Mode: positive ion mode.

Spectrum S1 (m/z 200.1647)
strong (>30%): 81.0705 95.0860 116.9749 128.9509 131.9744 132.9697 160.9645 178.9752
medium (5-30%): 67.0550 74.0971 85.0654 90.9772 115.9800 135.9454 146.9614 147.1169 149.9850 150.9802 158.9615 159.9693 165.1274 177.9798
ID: Ion formula probably C11H22NO2+. Some main peaks are unassigned, so the spectrum may be mixed. RT 5.2 min.

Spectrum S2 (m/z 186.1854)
strong (>30%): 116.1073 [C6H14NO+] 186.1853 [C11H24NO+ (precursor)]
medium (5-30%): 67.0550 [C5H7+] 71.0863 [C5H11+] 81.0705 [C6H9+] 84.9603 85.0654 [C5H9O+] 123.1170 [C9H15+]
weak (<5%): 71.0499 [C4H7O+] 116.9520 116.9974 117.1106 117.9599 118.9677 119.9754 133.1013 135.0079 144.9920 151.1119 163.0025 163.9652 169.1224
ID: Likely formula C11H23NO ([M+H]+, ion C11H24NO+). Estimated probability 0.89. RT 5.3 min.

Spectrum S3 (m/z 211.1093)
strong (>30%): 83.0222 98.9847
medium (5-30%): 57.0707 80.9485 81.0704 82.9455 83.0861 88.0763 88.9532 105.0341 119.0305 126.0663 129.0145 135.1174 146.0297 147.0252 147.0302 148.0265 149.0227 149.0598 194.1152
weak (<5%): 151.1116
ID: Likely formula C8H19O4P ([M+H]+, ion C8H20O4P+). Some main peaks are unassigned, so the spectrum may be mixed. RT 5.3 min.

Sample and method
Acquired on: Q Exactive
Study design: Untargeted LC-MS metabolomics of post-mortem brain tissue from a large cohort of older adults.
Run type: blank
Title: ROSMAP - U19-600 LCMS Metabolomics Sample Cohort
